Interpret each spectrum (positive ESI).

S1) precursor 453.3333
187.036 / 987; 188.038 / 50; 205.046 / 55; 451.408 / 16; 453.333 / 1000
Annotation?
Tentative composition C28H46NaO3+. Confidence 0.58. It comes off at 533 s.
Peak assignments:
  m/z 453.333 C28H46NaO3+ precursor
  m/z 187.036 C9H8NaO3+
Ranked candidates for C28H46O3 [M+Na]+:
  Cc1c(O)cc2c(c1C=O)OC(C)(CCCC(C)CCCC(C)CCCC(C)C)CC2: 11%
  Cc1cc(O)c(C=O)c2c1OC(C)(CCCC(C)CCCC(C)CCCC(C)C)CC2: 10%
  CC(=O)c1c(O)ccc2c1OC(C)(CCCC(C)CCCC(C)CCCC(C)C)CC2: 6%
  CC(=O)c1cc2c(cc1O)OC(C)(CCCC(C)CCCC(C)CCCC(C)C)CC2: 4%
  none of these: 69%

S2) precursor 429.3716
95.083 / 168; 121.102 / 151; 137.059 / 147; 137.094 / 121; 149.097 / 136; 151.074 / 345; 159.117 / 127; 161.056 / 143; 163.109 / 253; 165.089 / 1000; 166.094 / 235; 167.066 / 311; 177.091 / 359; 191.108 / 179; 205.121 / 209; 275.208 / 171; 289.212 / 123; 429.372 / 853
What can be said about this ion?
The ion is C29H49O2+. It comes off at 533 s.

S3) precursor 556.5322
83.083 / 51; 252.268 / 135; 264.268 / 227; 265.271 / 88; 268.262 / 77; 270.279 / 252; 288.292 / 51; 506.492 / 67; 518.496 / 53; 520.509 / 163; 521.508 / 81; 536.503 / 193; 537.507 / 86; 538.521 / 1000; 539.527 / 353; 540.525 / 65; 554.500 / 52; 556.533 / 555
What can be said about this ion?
Losses from the precursor: H2O to 538.521, 2 H2O to 520.509. It comes off at 536 s.

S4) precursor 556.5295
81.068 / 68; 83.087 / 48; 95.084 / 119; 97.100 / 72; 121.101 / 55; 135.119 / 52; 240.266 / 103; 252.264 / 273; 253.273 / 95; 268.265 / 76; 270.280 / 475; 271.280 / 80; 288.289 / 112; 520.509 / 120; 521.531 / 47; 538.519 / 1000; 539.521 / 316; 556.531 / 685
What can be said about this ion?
Low-mass fragments fit 97.100 C7H13+, 95.084 C7H11+. It comes off at 538 s.

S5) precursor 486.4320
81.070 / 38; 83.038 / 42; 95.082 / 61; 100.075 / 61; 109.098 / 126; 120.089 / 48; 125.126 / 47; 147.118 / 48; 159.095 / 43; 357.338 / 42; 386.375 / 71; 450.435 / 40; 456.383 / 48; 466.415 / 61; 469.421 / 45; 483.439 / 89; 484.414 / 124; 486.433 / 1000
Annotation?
Low-mass fragments fit 81.070 C6H9+. It comes off at 538 s.

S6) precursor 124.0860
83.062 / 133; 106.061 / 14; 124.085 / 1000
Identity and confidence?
The ion is C6H10N3+. This scan alone may not settle the call. It comes off at 539 s.

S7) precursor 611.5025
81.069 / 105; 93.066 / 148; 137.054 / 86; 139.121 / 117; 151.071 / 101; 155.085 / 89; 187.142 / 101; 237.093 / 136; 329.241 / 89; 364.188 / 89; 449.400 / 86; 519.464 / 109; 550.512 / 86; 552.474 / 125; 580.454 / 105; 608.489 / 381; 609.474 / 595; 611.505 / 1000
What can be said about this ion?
Low-mass fragments fit 155.085 C12H11+, 139.121 C8H15N2+, 81.069 C6H9+. It comes off at 539 s.

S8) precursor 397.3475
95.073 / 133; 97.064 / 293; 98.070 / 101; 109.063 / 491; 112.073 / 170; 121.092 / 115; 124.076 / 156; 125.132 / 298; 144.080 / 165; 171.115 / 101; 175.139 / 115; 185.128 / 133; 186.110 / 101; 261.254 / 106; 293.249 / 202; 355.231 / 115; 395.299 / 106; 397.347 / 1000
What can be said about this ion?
Tentative composition C28H45O+. This scan alone may not settle the call. It comes off at 540 s.

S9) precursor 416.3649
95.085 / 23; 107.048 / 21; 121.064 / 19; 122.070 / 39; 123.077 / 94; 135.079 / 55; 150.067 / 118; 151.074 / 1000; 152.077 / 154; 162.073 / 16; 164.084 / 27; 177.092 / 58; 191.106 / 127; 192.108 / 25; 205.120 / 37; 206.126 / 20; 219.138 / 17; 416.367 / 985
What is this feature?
Ranked ion formulas (unconfirmed): C24H51NO2P+ (score 0.14, explains 50%). It comes off at 543 s.

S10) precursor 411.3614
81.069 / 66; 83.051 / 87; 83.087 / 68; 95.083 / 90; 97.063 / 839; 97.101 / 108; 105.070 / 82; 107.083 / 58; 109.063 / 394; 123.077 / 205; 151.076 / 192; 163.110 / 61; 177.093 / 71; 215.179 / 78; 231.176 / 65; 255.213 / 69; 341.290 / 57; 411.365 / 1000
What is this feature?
Low-mass fragments fit 97.101 C7H13+, 81.069 C6H9+. It comes off at 544 s.

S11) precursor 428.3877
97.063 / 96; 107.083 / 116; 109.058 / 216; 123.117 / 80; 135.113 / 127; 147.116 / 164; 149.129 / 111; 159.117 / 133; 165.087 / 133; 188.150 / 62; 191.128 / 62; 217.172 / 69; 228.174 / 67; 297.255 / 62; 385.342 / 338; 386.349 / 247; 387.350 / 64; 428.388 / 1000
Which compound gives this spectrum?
Tentative composition C29H50NO+. Another ion of the same compound would help confirm this. It comes off at 544 s.

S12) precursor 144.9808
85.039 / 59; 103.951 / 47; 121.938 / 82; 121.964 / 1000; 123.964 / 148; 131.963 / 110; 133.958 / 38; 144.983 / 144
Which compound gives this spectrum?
Likely inorganic or metal-containing ion. Confidence 0.80. It comes off at 545 s.

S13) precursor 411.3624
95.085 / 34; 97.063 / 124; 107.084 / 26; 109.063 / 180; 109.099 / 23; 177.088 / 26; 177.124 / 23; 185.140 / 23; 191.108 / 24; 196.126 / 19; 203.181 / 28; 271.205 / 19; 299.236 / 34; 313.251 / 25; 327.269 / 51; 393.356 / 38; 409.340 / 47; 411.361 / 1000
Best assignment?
Tentative composition C29H47O+. This scan alone may not settle the call. It comes off at 546 s.

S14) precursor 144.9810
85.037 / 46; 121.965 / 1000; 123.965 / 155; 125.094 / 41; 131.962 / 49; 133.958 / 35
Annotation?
Likely inorganic or metal-containing ion. Confidence 0.80. It comes off at 546 s.

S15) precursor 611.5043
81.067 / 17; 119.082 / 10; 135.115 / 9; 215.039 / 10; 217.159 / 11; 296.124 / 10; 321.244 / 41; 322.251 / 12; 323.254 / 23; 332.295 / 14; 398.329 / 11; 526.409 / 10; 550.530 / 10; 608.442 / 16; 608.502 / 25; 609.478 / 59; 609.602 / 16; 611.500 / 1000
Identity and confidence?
Low-mass fragments fit 135.115 C10H15+. It comes off at 548 s.

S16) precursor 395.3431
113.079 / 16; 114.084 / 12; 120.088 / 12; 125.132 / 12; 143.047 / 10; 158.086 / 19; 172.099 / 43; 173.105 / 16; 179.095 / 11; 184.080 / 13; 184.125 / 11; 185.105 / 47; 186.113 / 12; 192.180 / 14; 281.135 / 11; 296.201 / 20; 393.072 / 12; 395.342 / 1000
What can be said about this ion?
Low-mass fragments fit 125.132 C9H17+. It comes off at 550 s.

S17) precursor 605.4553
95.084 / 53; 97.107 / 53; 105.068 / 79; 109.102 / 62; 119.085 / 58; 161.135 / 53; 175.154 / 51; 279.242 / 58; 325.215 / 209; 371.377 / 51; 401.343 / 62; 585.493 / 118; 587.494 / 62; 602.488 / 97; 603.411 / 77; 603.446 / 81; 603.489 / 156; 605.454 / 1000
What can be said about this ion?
Tentative composition C40H61O4+. It comes off at 550 s.

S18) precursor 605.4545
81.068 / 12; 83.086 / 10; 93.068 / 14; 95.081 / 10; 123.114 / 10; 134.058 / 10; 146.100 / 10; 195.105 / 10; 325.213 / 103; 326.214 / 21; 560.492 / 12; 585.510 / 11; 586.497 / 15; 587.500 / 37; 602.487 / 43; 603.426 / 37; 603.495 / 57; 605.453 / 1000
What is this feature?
Tentative composition C40H61O4+. This scan alone may not settle the call. It comes off at 551 s.

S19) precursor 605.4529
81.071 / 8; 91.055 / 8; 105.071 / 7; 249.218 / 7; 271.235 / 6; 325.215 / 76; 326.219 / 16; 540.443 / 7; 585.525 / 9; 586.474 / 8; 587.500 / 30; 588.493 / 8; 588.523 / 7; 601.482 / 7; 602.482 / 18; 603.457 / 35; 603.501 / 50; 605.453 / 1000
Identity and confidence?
Tentative composition C40H61O4+. This scan alone may not settle the call. It comes off at 551 s.

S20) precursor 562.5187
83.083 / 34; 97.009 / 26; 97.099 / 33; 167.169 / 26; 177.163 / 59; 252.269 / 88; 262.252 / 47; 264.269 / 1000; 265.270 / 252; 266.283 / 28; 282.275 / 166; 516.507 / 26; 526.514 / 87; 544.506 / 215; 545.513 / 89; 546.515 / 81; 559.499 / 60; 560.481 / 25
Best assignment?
The ion is C36H68NO3+. This scan alone may not settle the call. It comes off at 551 s.

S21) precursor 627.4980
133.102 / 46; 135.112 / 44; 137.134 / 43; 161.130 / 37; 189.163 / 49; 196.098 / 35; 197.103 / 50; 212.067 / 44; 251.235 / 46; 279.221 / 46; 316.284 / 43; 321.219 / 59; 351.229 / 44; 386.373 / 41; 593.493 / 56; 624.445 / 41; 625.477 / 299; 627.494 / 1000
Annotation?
Tentative composition C37H69N2NaO2P+. Another ion of the same compound would help confirm this. It comes off at 551 s.

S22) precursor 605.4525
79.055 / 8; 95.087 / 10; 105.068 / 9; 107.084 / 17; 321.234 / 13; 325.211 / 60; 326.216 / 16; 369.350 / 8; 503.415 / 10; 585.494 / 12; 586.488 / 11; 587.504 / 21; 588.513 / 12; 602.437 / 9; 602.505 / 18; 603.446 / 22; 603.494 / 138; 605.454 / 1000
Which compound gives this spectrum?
Tentative composition C40H61O4+. This scan alone may not settle the call. It comes off at 552 s.

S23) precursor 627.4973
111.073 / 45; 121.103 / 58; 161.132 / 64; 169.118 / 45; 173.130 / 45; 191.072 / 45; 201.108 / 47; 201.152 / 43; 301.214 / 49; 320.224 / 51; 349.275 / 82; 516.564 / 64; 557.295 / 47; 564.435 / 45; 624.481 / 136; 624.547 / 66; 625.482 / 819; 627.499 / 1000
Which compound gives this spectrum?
Tentative composition C37H69N2NaO2P+. Another ion of the same compound would help confirm this. It comes off at 554 s.

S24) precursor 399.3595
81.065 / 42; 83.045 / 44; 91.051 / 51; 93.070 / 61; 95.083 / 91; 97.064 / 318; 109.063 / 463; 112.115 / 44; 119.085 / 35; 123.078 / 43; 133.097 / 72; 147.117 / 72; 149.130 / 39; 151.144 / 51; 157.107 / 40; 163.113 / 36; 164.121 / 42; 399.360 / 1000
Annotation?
The ion is C28H47O+. This scan alone may not settle the call. It comes off at 555 s.

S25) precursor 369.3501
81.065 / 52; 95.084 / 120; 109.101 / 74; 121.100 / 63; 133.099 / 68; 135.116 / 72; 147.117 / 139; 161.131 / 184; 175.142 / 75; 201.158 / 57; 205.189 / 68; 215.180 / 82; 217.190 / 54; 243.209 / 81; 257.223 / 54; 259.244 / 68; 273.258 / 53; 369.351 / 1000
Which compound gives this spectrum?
The ion is C27H45+. It comes off at 556 s.

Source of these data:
Sample origin: Homo sapiens
Acquired on: maXis
Material: feces
Method: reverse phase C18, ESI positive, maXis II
Clinical group: healthy
Extract: methanol-water (1:1)
Title: twin study
